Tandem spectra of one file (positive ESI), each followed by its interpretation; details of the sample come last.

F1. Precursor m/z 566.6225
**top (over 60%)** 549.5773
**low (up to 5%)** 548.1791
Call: Tentative composition C38H80NO+. This scan alone may not settle the call. Much of the strong signal is not assigned to this ion. It comes off at 67.6 min.

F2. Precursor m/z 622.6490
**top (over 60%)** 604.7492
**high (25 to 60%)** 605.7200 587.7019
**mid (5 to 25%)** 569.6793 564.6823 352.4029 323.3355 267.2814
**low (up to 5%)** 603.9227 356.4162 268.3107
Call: Composition C41H84NO2+; not identified further. This scan alone may not settle the call. It comes off at 66.5 min.

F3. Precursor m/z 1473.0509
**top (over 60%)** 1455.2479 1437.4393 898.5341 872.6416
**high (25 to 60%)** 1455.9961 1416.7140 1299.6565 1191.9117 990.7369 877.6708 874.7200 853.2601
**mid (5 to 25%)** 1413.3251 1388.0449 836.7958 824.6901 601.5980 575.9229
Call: Tentative composition C81H152NO17P2+. Much of the strong signal is not assigned to this ion. It comes off at 67.3 min.

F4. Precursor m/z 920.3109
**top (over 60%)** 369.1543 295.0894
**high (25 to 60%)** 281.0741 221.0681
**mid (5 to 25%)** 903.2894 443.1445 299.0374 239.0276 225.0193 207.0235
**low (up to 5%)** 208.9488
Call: Reads as siloxane background ion. This scan alone may not settle the call. It comes off at 67.6 min.

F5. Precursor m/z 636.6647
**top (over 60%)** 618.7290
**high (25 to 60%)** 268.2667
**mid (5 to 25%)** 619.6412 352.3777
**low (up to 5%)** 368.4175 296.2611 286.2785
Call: Composition C42H86NO2+; not identified further. This scan alone may not settle the call. Much of the strong signal is not assigned to this ion. It comes off at 67.3 min.

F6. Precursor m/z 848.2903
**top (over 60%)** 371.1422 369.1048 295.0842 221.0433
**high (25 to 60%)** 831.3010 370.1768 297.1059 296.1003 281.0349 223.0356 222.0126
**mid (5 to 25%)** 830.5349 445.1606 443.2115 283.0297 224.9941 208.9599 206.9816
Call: Reads as siloxane background ion. This scan alone may not settle the call. It comes off at 66.7 min.

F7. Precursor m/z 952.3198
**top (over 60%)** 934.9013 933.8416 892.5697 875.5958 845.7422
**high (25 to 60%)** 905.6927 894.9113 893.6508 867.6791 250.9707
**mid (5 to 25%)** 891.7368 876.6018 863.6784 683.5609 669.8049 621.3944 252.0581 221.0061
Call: Reads as siloxane background ion. This scan alone may not settle the call. It comes off at 66.6 min.

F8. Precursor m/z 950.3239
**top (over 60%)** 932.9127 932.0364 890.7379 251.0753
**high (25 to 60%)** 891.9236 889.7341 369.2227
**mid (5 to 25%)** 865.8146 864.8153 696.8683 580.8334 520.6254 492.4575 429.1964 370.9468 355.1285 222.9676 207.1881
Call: Reads as siloxane background ion. This scan alone may not settle the call. It comes off at 66.6 min.

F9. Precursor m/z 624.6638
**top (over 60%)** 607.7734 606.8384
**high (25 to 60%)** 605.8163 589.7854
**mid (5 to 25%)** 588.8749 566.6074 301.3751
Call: Reads as inorganic or metal-containing ion. It comes off at 67.2 min.

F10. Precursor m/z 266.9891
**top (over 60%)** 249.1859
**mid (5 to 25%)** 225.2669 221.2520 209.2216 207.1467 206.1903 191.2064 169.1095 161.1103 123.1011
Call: Reads as inorganic or metal-containing ion. This scan alone may not settle the call. It comes off at 67.2 min.

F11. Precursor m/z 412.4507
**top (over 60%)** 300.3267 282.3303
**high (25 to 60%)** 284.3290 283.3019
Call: Composition C27H58NO+; not identified further. This scan alone may not settle the call. It comes off at 67.1 min.

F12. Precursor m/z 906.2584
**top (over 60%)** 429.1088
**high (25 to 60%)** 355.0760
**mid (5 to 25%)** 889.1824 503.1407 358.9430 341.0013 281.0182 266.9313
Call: Reads as siloxane background ion. This scan alone may not settle the call. It comes off at 66.7 min.

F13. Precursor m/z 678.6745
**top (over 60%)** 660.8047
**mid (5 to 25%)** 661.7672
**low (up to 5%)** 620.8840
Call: Tentative composition C44H88NO3+. This scan alone may not settle the call. Much of the strong signal is not assigned to this ion. It comes off at 67.4 min.

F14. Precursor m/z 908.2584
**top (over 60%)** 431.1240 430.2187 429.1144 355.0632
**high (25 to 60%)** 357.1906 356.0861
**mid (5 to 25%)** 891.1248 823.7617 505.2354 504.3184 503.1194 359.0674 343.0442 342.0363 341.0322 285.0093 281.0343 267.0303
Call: Reads as siloxane background ion. This scan alone may not settle the call. It comes off at 66.7 min.

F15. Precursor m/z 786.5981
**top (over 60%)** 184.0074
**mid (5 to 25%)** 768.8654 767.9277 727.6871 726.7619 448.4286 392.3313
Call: Tentative composition C44H85NO8P+. This scan alone may not settle the call. It comes off at 67.6 min.
Peaks: m/z 392.3313 C28H42N+

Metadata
Sample origin: Homo sapiens
Instrument: LTQ Orbitrap Velos
Time: 0 h
Method: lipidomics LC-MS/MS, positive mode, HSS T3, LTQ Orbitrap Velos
Material: primary lung fibroblasts
Treatment: icMERS-CoV infection
Study: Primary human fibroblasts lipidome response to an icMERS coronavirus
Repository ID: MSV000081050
